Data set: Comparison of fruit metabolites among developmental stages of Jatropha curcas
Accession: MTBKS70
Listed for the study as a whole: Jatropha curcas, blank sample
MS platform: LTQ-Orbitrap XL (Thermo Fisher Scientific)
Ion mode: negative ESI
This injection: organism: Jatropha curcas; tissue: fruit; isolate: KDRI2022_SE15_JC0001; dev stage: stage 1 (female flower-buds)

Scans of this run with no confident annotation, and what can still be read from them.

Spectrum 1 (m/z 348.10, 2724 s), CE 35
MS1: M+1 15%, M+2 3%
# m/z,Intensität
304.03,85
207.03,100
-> [M-H]- of C16H19N3O4S; a weak lead is Ampicillin, CC1(C)SC2C(NC(=O)C(N)c3ccccc3)C(=O)N2C1C(=O)O or something close to it. A better scan would help confirm this.
Structure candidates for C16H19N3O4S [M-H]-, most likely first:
Ampicillin, CC1(C)SC2C(NC(=O)C(N)c3ccccc3)C(=O)N2C1C(=O)O: 56%
CC1(C)SC2CN(NC(=O)Cc3ccccc3)C(=O)N2C1C(=O)O: 6%
Penicillin T, CC1(C)SC2C(NC(=O)Cc3ccc(N)cc3)C(=O)N2C1C(=O)O: 6%
cephradine, CC1=C(C(=O)O)N2C(=O)C(NC(=O)C(N)C3=CCC=CC3)C2SC1: 4%
other: 28%

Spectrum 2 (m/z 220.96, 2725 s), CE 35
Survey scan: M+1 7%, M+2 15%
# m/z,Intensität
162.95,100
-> Ion formula C8H5Cl2O3-; adduct and structure open. The selected precursor is its M+2 isotope peak.

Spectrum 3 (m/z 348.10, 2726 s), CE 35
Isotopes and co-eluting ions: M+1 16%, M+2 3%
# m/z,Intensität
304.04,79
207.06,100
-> [M-H]- of C16H19N3O4S; a weak lead is Ampicillin, CC1(C)SC2C(NC(=O)C(N)c3ccccc3)C(=O)N2C1C(=O)O or something close to it. A better scan would help confirm this.
Structure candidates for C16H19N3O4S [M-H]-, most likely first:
Ampicillin, CC1(C)SC2C(NC(=O)C(N)c3ccccc3)C(=O)N2C1C(=O)O: 68%
Penicillin T, CC1(C)SC2C(NC(=O)Cc3ccc(N)cc3)C(=O)N2C1C(=O)O: 3%
other: 29%

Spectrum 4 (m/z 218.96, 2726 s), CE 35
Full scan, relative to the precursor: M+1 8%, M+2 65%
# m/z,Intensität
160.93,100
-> Ion formula C8H5Cl2O3-; adduct and structure open. A better scan would help confirm this.

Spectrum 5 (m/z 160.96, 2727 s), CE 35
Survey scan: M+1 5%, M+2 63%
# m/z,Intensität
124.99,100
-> Ion formula C6H3Cl2O-; adduct and structure open. May be an in-source fragment.

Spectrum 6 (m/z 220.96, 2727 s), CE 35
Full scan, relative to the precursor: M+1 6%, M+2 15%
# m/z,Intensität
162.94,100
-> Best ion formula, uncertain: C8H5Cl2O3-. The selected precursor is its M+2 isotope peak.

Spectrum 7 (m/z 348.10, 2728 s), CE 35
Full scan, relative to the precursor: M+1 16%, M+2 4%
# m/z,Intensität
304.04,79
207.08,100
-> [M-H]- of C16H19N3O4S; a weak lead is Ampicillin, CC1(C)SC2C(NC(=O)C(N)c3ccccc3)C(=O)N2C1C(=O)O or something close to it. A better scan would help confirm this.
Structure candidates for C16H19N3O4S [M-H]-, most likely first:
Ampicillin, CC1(C)SC2C(NC(=O)C(N)c3ccccc3)C(=O)N2C1C(=O)O: 56%
CC1(C)SC2CN(NC(=O)Cc3ccccc3)C(=O)N2C1C(=O)O: 6%
Penicillin T, CC1(C)SC2C(NC(=O)Cc3ccc(N)cc3)C(=O)N2C1C(=O)O: 6%
cephradine, CC1=C(C(=O)O)N2C(=O)C(NC(=O)C(N)C3=CCC=CC3)C2SC1: 4%
other: 28%

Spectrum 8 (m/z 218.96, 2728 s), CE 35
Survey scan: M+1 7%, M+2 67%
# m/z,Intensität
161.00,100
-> Best ion formula, uncertain: C8H5Cl2O3-. A better scan would help confirm this.

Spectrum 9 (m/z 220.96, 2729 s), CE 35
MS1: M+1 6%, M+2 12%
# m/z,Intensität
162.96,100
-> Ion formula C8H5Cl2O3-; adduct and structure open. The selected precursor is its M+2 isotope peak.

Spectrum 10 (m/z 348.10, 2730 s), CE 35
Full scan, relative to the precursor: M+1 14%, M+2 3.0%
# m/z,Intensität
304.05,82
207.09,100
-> [M-H]- of C16H19N3O4S; a weak lead is Ampicillin, CC1(C)SC2C(NC(=O)C(N)c3ccccc3)C(=O)N2C1C(=O)O or something close to it. A better scan would help confirm this.
Structure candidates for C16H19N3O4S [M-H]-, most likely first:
Ampicillin, CC1(C)SC2C(NC(=O)C(N)c3ccccc3)C(=O)N2C1C(=O)O: 68%
Penicillin T, CC1(C)SC2C(NC(=O)Cc3ccc(N)cc3)C(=O)N2C1C(=O)O: 3%
other: 29%

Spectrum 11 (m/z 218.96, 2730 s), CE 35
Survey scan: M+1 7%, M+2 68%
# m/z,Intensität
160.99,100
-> Best ion formula, uncertain: C8H5Cl2O3-.

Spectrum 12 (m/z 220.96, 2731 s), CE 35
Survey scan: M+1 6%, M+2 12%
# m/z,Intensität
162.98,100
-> Best ion formula, uncertain: C8H5Cl2O3-. The selected precursor is its M+2 isotope peak.

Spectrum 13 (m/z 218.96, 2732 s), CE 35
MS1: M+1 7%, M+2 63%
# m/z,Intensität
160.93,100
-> Best ion formula, uncertain: C8H5Cl2O3-.

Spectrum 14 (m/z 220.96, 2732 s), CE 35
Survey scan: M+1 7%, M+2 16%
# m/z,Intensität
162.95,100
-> Ion formula C8H5Cl2O3-; adduct and structure open. The selected precursor is its M+2 isotope peak.

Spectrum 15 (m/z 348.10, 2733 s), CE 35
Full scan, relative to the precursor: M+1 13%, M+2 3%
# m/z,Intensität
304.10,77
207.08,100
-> [M-H]- of C16H19N3O4S; a weak lead is Ampicillin, CC1(C)SC2C(NC(=O)C(N)c3ccccc3)C(=O)N2C1C(=O)O or something close to it. A better scan would help confirm this.
Structure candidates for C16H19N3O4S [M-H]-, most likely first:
Ampicillin, CC1(C)SC2C(NC(=O)C(N)c3ccccc3)C(=O)N2C1C(=O)O: 68%
Penicillin T, CC1(C)SC2C(NC(=O)Cc3ccc(N)cc3)C(=O)N2C1C(=O)O: 3%
other: 29%
